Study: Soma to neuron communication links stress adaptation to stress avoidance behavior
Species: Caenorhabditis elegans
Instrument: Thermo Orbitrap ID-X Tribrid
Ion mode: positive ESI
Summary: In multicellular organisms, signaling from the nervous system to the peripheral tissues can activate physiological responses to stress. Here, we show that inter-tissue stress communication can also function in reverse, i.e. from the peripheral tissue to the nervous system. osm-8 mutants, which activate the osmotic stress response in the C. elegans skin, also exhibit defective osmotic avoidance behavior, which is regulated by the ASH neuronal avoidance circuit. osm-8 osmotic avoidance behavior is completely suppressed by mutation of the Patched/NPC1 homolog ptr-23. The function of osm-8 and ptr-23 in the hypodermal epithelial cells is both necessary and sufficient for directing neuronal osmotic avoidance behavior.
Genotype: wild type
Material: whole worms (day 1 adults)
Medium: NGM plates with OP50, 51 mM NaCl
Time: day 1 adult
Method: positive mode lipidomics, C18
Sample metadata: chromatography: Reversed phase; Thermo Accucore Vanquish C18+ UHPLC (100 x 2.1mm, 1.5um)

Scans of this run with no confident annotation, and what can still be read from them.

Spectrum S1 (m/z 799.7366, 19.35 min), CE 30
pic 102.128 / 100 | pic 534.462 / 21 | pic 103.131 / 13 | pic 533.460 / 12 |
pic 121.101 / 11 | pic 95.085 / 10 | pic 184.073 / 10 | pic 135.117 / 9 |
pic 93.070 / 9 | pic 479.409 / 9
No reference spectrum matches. No confident formula. Small ions: 121.101 C9H13+, 102.128 C6H16N+, 95.085 C7H11+, 93.070 C7H9+.

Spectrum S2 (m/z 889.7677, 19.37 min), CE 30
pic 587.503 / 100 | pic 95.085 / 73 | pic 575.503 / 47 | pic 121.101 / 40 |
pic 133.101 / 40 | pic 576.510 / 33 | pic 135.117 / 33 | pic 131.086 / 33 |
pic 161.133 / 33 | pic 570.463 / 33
Ion formula probably C55H102NO7+. The spectrum may be mixed.

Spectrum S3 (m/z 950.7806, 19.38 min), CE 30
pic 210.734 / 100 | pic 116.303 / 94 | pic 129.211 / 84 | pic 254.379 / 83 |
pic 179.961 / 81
Ion formula C58H105NNaO7+; adduct and structure open. Another ion of the same compound would help confirm this. Some main peaks are unassigned, so the spectrum may be mixed.

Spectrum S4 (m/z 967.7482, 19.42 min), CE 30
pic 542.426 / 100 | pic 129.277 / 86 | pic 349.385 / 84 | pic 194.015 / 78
Ion formula probably C62H99N2O6+. Another ion of the same compound would help confirm this.

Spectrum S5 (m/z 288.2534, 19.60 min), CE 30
pic 106.086 / 100 "C4H12NO2+" | pic 88.076 / 40 "C4H10NO+" | pic 227.201 / 16 | pic 98.463 / 7 |
pic 111.500 / 7 | pic 245.651 / 7 | pic 54.556 / 7 | pic 69.735 / 6 |
pic 59.194 / 6
Lauryl diethanolamide, CCCCCCCCCCCC(=O)N(CCO)CCO or a close isomer (C16H33NO3, [M+H]+).
Chance of each structure for C16H33NO3 [M+H]+: Lauryl diethanolamide, CCCCCCCCCCCC(=O)N(CCO)CCO 16%; other 84%

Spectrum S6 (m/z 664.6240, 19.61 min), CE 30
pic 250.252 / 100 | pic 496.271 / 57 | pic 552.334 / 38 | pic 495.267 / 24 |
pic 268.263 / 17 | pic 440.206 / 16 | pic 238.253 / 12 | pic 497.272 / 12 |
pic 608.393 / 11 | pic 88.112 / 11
Likely the lipid Cer 42:2;O3 (C42H81NO4, [M+H]+). Some main peaks are unassigned, so the spectrum may be mixed. The spectrum may be mixed.

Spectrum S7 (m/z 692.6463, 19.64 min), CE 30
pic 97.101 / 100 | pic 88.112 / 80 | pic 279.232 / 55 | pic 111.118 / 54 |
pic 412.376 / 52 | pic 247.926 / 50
Ion formula probably C44H84NO4+. What was isolated is the M+2 isotope of that ion.

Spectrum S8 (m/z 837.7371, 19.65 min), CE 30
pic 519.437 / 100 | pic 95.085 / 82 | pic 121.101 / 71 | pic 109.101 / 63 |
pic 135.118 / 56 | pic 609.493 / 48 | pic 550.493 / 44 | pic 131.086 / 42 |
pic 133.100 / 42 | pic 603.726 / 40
Ion formula probably C51H98NO7+. What was isolated is the M+1 isotope of that ion.

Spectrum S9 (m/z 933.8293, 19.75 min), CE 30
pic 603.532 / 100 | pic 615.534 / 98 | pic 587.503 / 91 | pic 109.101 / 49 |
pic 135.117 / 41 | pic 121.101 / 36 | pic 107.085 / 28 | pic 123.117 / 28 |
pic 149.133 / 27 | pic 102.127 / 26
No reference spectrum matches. No confident formula. Small ions: 149.133 C11H17+, 123.117 C9H15+, 109.101 C8H13+, 107.085 C8H11+, 102.127 C6H16N+.

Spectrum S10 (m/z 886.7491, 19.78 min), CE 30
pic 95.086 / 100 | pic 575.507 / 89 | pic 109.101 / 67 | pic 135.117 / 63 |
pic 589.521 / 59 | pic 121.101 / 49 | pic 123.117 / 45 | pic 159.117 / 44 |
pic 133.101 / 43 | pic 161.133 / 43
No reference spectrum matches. No confident formula. Small ions: 133.101 C10H13+, 121.101 C9H13+, 109.101 C8H13+, 95.086 C7H11+.

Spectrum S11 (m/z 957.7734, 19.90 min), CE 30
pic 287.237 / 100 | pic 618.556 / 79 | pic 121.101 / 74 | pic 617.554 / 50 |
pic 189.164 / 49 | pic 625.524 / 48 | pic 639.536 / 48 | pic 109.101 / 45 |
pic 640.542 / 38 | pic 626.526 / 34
Ion formula probably C62H102NO6+. What was isolated is the M+1 isotope of that ion. The spectrum may be mixed.

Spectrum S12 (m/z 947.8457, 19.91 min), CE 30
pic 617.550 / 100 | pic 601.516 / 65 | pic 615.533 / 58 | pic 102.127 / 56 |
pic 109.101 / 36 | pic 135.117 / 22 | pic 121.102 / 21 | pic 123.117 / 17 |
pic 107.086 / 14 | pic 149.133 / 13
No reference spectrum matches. No confident formula. Small ions: 123.117 C9H15+, 109.101 C8H13+, 102.127 C6H16N+.

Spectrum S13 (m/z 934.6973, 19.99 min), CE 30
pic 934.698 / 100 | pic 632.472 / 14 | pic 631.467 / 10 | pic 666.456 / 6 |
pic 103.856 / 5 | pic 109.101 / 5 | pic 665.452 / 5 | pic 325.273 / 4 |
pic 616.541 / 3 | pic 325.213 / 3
Ion formula C60H94NaO6+; adduct and structure open. What was isolated is the M+1 isotope of that ion.

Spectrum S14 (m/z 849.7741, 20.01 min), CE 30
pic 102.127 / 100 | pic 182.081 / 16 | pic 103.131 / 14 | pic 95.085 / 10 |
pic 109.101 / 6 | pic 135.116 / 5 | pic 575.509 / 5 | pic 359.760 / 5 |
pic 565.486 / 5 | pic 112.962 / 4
Ion formula probably C53H102NO6+. What was isolated is the M+1 isotope of that ion.

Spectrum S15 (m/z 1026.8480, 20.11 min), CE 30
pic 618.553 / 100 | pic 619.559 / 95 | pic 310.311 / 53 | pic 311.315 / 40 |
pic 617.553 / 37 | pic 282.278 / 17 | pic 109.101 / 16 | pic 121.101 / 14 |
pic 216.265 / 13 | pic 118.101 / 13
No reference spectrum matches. No confident formula. Small ions: 121.101 C9H13+, 109.101 C8H13+.
